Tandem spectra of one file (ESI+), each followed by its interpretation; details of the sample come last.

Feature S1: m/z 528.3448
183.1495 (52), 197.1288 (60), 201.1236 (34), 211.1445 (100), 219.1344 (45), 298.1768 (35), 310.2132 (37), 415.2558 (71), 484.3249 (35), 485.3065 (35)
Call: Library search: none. No confident formula. RT 2.7 min.

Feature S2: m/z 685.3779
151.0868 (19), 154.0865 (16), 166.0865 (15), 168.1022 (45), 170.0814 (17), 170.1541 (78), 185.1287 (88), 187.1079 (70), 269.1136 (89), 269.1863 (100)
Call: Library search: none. Tentative formulas, best first: C31H53N6O11+ 0.26. By mass alone: 170.1541 C10H20NO+, 170.0814 C8H12NO3+, 154.0865 C8H12NO2+, 151.0868 C8H11N2O+. RT 2.8 min.

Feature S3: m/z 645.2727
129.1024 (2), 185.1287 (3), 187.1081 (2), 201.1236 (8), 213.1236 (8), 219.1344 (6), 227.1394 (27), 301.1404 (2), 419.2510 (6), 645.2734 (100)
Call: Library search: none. No confident formula. By mass alone: 129.1024 C6H13N2O+. RT 2.8 min.

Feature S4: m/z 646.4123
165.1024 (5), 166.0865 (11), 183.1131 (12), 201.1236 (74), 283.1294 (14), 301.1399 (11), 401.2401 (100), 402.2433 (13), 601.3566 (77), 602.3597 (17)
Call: Likely formula C29H55N7O9 ([M+H]+, ion C29H56N7O9+). RT 3.1 min.
Peaks:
m/z 601.3566 C27H49N6O9+ (C2H7N lost)
m/z 401.2401 C18H33N4O6+
m/z 301.1399 C13H21N2O6+
m/z 283.1294 C13H19N2O5+
m/z 183.1131 C9H15N2O2+
m/z 166.0865 C9H12NO2+
m/z 165.1024 C9H13N2O+

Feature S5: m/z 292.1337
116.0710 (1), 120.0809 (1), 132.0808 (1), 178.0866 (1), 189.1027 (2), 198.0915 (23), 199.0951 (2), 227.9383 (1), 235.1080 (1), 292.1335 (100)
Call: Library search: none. Tentative formulas, best first: C19H18NO2+ 0.87. Top candidate: [M+H]+ of C19H17NO2. If C19H18NO2+: main product ions: 198.0915 C13H12NO+, 178.0866 C10H12NO2+, 132.0808 C9H10N+, 120.0809 C8H10N+, 116.0710 C5H10NO2+. RT 3.1 min.

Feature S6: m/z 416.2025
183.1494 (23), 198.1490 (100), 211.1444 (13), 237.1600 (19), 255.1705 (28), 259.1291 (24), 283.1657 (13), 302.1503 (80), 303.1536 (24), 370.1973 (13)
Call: Tentative composition C18H30N3O8+. RT 3.2 min.
Peaks:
m/z 370.1973 C17H28N3O6+ (CH2O2 lost)
m/z 302.1503 C16H20N3O3+ (C2H10O5 lost)
m/z 283.1657 C14H23N2O4+ (C4H7NO4 lost)
m/z 259.1291 C11H19N2O5+ (C7H11NO3 lost)
m/z 255.1705 C13H23N2O3+ (C5H7NO5 lost)
m/z 237.1600 C13H21N2O2+ (C5H9NO6 lost)
m/z 211.1444 C11H19N2O2+
m/z 198.1490 C11H20NO2+
m/z 183.1494 C10H19N2O+

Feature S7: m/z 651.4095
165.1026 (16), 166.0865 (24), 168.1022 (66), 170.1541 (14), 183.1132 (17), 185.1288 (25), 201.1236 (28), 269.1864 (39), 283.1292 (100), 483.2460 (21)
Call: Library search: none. No confident formula. By mass alone: 170.1541 C10H20NO+, 165.1026 C9H13N2O+. RT 3.2 min.

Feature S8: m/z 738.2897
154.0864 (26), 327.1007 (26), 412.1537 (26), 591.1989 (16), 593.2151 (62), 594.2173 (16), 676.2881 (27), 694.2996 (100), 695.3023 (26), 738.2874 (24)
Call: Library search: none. Tentative formulas, best first: C38H48N3O8S2+ 0.11. Neutral losses: CO2 to 694.2996. By mass alone: 154.0864 C8H12NO2+. RT 3.2 min.

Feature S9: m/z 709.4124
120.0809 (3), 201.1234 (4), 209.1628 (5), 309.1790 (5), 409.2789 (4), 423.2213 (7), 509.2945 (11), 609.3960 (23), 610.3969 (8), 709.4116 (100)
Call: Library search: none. No confident formula. By mass alone: 120.0809 C8H10N+. RT 3.5 min.

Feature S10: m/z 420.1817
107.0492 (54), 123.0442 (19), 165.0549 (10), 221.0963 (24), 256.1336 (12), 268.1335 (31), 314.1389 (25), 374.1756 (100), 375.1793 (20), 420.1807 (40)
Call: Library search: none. No confident formula. Neutral losses: CH2O2 to 374.1756. By mass alone: 123.0442 C7H7O2+, 107.0492 C7H7O+. RT 3.7 min.

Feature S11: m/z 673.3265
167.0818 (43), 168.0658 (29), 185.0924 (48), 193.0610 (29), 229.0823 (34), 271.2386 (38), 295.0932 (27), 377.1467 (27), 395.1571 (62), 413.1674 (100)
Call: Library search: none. No confident formula. By mass alone: 168.0658 C8H10NO3+, 167.0818 C8H11N2O2+. RT 5.7 min.

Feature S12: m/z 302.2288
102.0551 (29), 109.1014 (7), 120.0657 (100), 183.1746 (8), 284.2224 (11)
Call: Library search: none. No confident formula. By mass alone: 102.0551 C4H8NO2+. RT 6.5 min.

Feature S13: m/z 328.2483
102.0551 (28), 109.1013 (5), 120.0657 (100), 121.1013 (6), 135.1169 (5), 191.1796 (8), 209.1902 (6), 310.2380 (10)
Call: Likely the lipid FA 14:1 amide of threonine (C18H33NO4, [M+H]+). RT 6.9 min.
Peaks:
m/z 310.2380 C18H32NO3+ (H2O lost)
m/z 209.1902 C14H25O+ (C4H9NO3 lost)
m/z 191.1796 C14H23+ (C4H11NO4 lost)
m/z 135.1169 C10H15+ (C8H19NO4 lost)
m/z 121.1013 C9H13+
m/z 120.0657 C4H10NO3+
m/z 109.1013 C8H13+
m/z 102.0551 C4H8NO2+

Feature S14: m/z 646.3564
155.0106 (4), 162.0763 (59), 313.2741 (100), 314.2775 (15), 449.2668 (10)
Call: Tentative composition C28H57NO13P+. This ion alone may not settle the call. RT 7.0 min.
Peaks:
m/z 449.2668 C22H42O7P+ (C6H15NO6 lost)
m/z 313.2741 C19H37O3+
m/z 162.0763 C6H12NO4+

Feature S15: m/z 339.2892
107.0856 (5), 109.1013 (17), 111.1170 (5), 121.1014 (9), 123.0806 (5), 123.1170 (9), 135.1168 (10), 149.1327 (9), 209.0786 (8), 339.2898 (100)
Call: Tentatively the lipid MG 18:1 (C21H40O4, [M+H-H2O]+). RT 7.3 min.
Peaks:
m/z 339.2898 precursor
m/z 149.1327 C11H17+ (C10H22O3 lost)
m/z 135.1168 C10H15+
m/z 123.1170 C9H15+
m/z 123.0806 C8H11O+
m/z 121.1014 C9H13+
m/z 111.1170 C8H15+
m/z 109.1013 C8H13+
m/z 107.0856 C8H11+

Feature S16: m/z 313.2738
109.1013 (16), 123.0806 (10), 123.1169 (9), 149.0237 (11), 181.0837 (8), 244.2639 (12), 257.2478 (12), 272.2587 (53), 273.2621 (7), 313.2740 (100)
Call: Tentative composition C19H37O3+. RT 7.6 min.

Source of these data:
Organism: Streptomyces sp. CF124
Mass spectrometer: Q Exactive
Medium: R2A
Material: culture supernatant
Extract: methanol-water (1:1)
Strain: Streptomyces sp. CF124
Method: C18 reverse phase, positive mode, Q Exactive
Dataset: Populus trees 153 microbial isolates
Repository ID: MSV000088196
